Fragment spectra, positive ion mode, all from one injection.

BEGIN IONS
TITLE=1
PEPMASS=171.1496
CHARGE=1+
171.1494 100 C9H19N2O+ precursor
89.0711 79 C3H9N2O+
83.0858 14 C6H11+
END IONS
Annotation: Likely formula C9H18N2O ([M+H]+, ion C9H19N2O+). Observed at 5.6 min.
Candidates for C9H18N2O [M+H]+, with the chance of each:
  2-amino-N-cyclohexylpropanamide, CC(N)C(=O)NC1CCCCC1 8%
  2-(methylamino)-N-(1-methylcyclopentyl)acetamide, CNCC(=O)NC1(C)CCCC1 4%
  1-Cyclohexyl-3-ethylurea, CCNC(=O)NC1CCCCC1 4%
  none of these 84%

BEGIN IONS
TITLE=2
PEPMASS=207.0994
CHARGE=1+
207.1003 100 C10H16NaO3+ precursor
189.1272 23
189.0911 28
179.1064 7
175.0390 8
165.1275 7
165.0913 6 C10H13O2+
165.0549 15
161.1331 16
161.0964 24
151.0757 8 C9H11O2+
149.0963 17 C10H13O+
147.1171 15
147.0808 19 C10H11O+
147.0445 6
145.1016 6
143.0854 6
135.0807 7 C9H11O+
133.1013 16 C10H13+
123.0807 9 C8H11O+
121.1014 12 C9H13+
119.0858 19 C9H11+
107.0857 10 C8H11+
105.0700 14 C8H9+
93.0701 6 C7H9+
91.0545 6 C7H7+
89.0600 15 C4H9O2+
81.0703 5 C6H9+
END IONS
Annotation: Likely formula C10H16O3 ([M+Na]+, ion C10H16NaO3+). This ion alone may not settle the call. Observed at 5.6 min.

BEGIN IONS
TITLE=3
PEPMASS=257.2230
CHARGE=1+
257.2229 74 C14H29N2O2+ precursor
239.2108 8
239.1282 10
221.1170 13
211.1323 8
207.1022 9
197.1172 11
193.1224 16
187.1808 100 C10H23N2O+
179.1069 16
170.1542 66 C10H20NO+
165.0549 9
161.0965 9
155.0707 9
151.1118 8
151.0760 9
137.0600 10 C8H9O2+
133.1013 11 C10H13+
123.0808 13 C8H11O+
121.1009 8 C9H13+
119.0856 13 C9H11+
111.0807 12 C7H11O+
109.1013 8 C8H13+
109.0649 12 C7H9O+
107.0855 12 C8H11+
100.1122 99 C6H14N+
95.0856 12 C7H11+
93.0702 8 C7H9+
END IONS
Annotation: Likely formula C14H28N2O2 ([M+H]+, ion C14H29N2O2+). Observed at 5.6 min.
Candidates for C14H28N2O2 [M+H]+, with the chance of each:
  N-[6-(butanoylamino)hexyl]butanamide, CCCC(=O)NCCCCCCNC(=O)CCC 18%
  none of these 82%

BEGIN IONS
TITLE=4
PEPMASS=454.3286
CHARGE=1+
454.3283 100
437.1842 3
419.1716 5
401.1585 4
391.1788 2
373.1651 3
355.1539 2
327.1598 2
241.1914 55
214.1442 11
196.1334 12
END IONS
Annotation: Formula candidates: C24H44N3O5+ (score 0.22, explains 47%). Observed at 5.6 min.

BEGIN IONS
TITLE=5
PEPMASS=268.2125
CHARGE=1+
251.1856 54 C12H27O5+
251.1286 13
250.1483 6
236.0919 4
233.1176 6
232.1418 3
208.0966 3
205.1225 4
204.1465 9
204.1019 3
195.1230 17 C8H19O5+ (*OCCOCCOCCOCCO)
177.1125 11
176.0703 4
145.1224 19 C8H17O2+ (*CCOCCOCCCC)
133.0861 34 C6H13O3+ (*CCOCCOCCO)
107.0705 5 C4H11O3+ (*OCCOCCO)
103.0756 3
101.0963 13 C6H13O+ (*CCOCCCC)
89.0599 100 C4H9O2+ (*CCOCCO)
83.0859 4 C6H11+
END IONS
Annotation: [M+NH4]+ of C12H26O5, probably Tetraethyleneglycol monobutyl ether, CCCCOCCOCCOCCOCCO. Observed at 5.7 min.
Candidates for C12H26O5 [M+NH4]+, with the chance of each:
  Tetraethyleneglycol monobutyl ether, CCCCOCCOCCOCCOCCO 89%
  none of these 11%

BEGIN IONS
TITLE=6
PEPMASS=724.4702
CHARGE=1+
707.4447 9 C32H67O16+
283.1755 4 C12H27O7+
239.1493 3
221.1387 4
177.1124 20 C8H17O4+
175.0971 4
143.1068 5 C8H15O2+
133.0861 73 C6H13O3+
131.0704 6 C6H11O3+
113.0962 4 C7H13O+
99.0806 20 C6H11O+
89.0599 100 C4H9O2+
87.0443 17 C4H7O2+
81.0702 4 C6H9+
END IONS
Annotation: Likely formula C32H66O16 ([M+NH4]+, ion C32H70NO16+). Likely class: Organooxygen compounds. Observed at 5.7 min.

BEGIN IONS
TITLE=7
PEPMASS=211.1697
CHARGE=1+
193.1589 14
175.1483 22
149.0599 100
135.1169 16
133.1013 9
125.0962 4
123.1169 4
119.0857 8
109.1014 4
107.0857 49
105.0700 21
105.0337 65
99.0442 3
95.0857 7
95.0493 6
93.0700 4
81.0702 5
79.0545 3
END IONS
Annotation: Likely formula C13H22O2 ([M+H]+, ion C13H23O2+). Observed at 5.7 min.

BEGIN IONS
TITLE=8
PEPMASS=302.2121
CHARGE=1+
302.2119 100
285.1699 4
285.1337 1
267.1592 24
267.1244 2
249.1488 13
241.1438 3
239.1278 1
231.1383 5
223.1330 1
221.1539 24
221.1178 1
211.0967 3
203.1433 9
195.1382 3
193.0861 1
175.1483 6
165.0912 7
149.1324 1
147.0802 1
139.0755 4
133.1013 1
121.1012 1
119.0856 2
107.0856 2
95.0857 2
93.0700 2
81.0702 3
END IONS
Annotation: Fragments with one fitting formula: 149.1324 C11H17+, 119.0856 C9H11+, 107.0856 C8H11+, 95.0857 C7H11+, 93.0700 C7H9+, 81.0702 C6H9+. Observed at 5.7 min.

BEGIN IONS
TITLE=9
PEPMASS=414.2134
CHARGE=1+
397.1873 25 C20H29O8+
397.1414 25
379.1760 72 C20H27O7+
379.1377 44
361.1652 56 C20H25O6+
361.1275 20
351.1808 16 C19H27O6+
351.1440 31 C18H23O7+
343.1548 30 C20H23O5+
333.1704 41 C19H25O5+
333.1333 28 C18H21O6+
319.1548 21 C18H23O5+
319.1179 21 C17H19O6+
315.1598 38 C19H23O4+
305.1388 18 C17H21O5+
301.1443 22 C18H21O4+
287.1649 17 C18H23O3+
287.1287 18 C17H19O4+
273.1487 24 C17H21O3+
205.1439 20 C10H21O4+
161.1176 35 C8H17O3+
147.1017 43 C7H15O3+
131.0705 22 C6H11O3+
117.0911 23 C6H13O2+
117.0548 51 C5H9O3+
103.0755 100 C5H11O2+
101.0599 16 C5H9O2+
89.0600 78 C4H9O2+
END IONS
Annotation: Best ion formula, uncertain: C20H32NO8+. Observed at 5.8 min.

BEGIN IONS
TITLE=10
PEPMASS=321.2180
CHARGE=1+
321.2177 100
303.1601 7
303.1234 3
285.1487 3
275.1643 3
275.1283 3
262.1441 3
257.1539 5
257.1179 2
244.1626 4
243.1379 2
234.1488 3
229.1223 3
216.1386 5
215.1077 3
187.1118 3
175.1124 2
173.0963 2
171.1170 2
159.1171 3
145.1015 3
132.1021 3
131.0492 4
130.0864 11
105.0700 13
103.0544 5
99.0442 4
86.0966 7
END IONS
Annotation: Likely calcium adduct ion: CaC12H33N4O3+. Observed at 5.9 min.

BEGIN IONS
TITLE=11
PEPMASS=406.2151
406.2161 100 C23H33ClNO3+ precursor
389.1586 5
388.2158 5
371.1451 4
360.1834 2
353.1751 2
353.1365 2
342.1782 2
216.1752 38 C15H22N+
177.1128 2
157.1017 2 C12H13+
152.0707 6 C8H10NO2+
149.0968 2 C10H13O+
133.1013 2 C10H13+
133.0860 10
123.0809 2 C8H11O+
121.1016 2 C9H13+
119.0861 2 C9H11+
109.0648 2 C7H9O+
107.0861 2 C8H11+
105.0701 2 C8H9+
99.0806 3 C6H11O+
95.0494 3 C6H7O+
93.0702 3 C7H9+
91.0543 3 C7H7+
89.0599 16
87.0445 3 C4H7O2+
81.0703 3 C6H9+
END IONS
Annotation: Best ion formula, uncertain: C23H33ClNO3+. This scan alone may not settle the call. Observed at 5.9 min.
Candidates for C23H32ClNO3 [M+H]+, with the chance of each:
  halichlorine, CC1C=CC(O)C=C(Cl)CCOC(=O)C2=CCC3CCCC4(CCCC14)N3C2 28%
  none of these 72%

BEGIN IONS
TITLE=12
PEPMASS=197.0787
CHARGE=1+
197.0794 100 C8H14NaO4+ precursor
179.1070 53
165.0913 35
161.0961 13
151.1120 42
151.0755 9
147.0807 23
141.0548 12 C7H9O3+
139.0758 12 C8H11O2+
137.0962 39
137.0598 27 C8H9O2+
135.1169 10
133.1012 26
123.1169 12
123.0806 54 C8H11O+
121.0649 11 C8H9O+
119.0857 20
113.0599 11 C6H9O2+
109.1014 31
109.0649 19 C7H9O+
107.0856 17
105.0700 17 C8H9+
99.0444 9 C5H7O2+
95.0857 25 C7H11+
95.0492 14 C6H7O+
93.0701 14 C7H9+
91.0545 11 C7H7+
81.0702 16 C6H9+
END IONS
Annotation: Likely formula C8H14O4 ([M+Na]+, ion C8H14NaO4+). Observed at 5.9 min.

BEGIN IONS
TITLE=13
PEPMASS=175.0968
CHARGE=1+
161.0811 22 C7H13O4+
143.0704 33 C7H11O3+
129.0547 42 C6H9O3+
115.0755 100 C6H11O2+ (*CCCCC(=O)OC)
111.0442 100 C6H7O2+
97.1013 3
97.0650 13 C6H9O+
83.0494 20 C5H7O+
END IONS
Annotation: [M+H]+ of C8H14O4, probably Dimethyl adipate, COC(=O)CCCCC(=O)OC. Observed at 5.9 min.
Candidates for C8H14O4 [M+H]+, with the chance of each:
  Dimethyl adipate, COC(=O)CCCCC(=O)OC 75%
  none of these 25%

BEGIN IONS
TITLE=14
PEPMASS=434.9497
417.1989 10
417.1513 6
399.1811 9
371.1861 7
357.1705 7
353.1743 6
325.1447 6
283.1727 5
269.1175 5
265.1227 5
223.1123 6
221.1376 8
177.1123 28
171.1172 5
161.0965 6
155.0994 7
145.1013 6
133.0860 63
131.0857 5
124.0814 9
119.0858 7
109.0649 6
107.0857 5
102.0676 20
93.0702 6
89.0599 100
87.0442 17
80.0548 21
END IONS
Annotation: Fragments with one fitting formula: 171.1172 C13H15+, 145.1013 C11H13+, 133.0860 C6H13O3+, 131.0857 C10H11+, 119.0858 C9H11+, 109.0649 C7H9O+, 107.0857 C8H11+, 93.0702 C7H9+, 89.0599 C4H9O2+, 87.0442 C4H7O2+. Observed at 6.0 min.

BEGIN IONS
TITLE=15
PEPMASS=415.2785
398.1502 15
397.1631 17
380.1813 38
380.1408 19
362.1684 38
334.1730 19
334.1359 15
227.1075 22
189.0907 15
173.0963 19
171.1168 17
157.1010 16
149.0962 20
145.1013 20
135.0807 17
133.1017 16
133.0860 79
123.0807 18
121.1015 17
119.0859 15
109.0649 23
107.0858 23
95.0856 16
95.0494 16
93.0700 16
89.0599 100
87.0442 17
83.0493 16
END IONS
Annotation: Fragments with one fitting formula: 171.1168 C13H15+, 157.1010 C12H13+, 149.0962 C10H13O+, 145.1013 C11H13+, 135.0807 C9H11O+, 133.1017 C10H13+, 133.0860 C6H13O3+, 123.0807 C8H11O+, 121.1015 C9H13+, 119.0859 C9H11+, 109.0649 C7H9O+, 107.0858 C8H11+, 95.0856 C7H11+, 95.0494 C6H7O+, 93.0700 C7H9+, 89.0599 C4H9O2+, 87.0442 C4H7O2+, 83.0493 C5H7O+. Observed at 6.0 min.

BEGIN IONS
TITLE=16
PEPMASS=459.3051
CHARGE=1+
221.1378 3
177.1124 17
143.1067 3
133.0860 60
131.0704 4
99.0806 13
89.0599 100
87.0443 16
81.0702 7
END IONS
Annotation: Fragments with one fitting formula: 133.0860 C6H13O3+, 99.0806 C6H11O+, 89.0599 C4H9O2+, 87.0443 C4H7O2+, 81.0702 C6H9+. Observed at 6.1 min.

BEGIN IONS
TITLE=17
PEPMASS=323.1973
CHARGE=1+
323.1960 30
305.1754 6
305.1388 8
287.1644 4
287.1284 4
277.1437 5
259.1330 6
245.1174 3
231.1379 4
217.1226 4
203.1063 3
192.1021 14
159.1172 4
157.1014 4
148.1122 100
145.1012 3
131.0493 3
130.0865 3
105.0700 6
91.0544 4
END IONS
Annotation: Fragments with one fitting formula: 148.1122 C10H14N+, 105.0700 C8H9+. Formula candidates: C17H27N2O4+ (score 0.41, explains 82%). Observed at 6.1 min.

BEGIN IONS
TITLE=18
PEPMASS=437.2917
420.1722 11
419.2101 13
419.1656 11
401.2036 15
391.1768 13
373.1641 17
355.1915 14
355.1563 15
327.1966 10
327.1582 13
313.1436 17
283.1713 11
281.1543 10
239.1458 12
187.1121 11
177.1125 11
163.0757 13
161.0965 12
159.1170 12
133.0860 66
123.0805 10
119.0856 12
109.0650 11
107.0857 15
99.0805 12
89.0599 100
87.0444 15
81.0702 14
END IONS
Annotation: Fragments with one fitting formula: 159.1170 C12H15+, 133.0860 C6H13O3+, 123.0805 C8H11O+, 119.0856 C9H11+, 109.0650 C7H9O+, 107.0857 C8H11+, 99.0805 C6H11O+, 89.0599 C4H9O2+, 87.0444 C4H7O2+, 81.0702 C6H9+. Formula candidates: C25H41O6+ (score 0.14, explains 60%). Observed at 6.1 min.

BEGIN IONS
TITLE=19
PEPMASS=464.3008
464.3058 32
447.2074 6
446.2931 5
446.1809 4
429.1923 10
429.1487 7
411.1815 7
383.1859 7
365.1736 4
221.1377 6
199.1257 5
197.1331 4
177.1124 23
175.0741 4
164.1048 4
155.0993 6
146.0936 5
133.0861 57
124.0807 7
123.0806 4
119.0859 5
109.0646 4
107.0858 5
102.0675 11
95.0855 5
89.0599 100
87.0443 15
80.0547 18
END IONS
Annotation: Formula candidates: C26H42NO6+ (score 0.80, explains 56%). The first would be C26H41NO6 as [M+H]+. Assuming C26H42NO6+: fragments: 123.0806 C8H11O+, 119.0859 C9H11+, 109.0646 C7H9O+, 107.0858 C8H11+, 95.0855 C7H11+, 87.0443 C4H7O2+. Observed at 6.1 min.

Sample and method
Source given for the study: environmental samples
Acquired on: Q Exactive
Study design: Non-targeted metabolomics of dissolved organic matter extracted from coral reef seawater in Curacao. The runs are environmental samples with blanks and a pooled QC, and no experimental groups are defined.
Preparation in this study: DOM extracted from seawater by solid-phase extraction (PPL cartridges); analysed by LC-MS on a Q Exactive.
Sample: method: Q Exactive LC-MS; extract: solid-phase extraction (PPL); setting: coral reef; material: coral reef seawater dissolved organic matter
Dataset: DOM - Curacao Coral Reef
Accession: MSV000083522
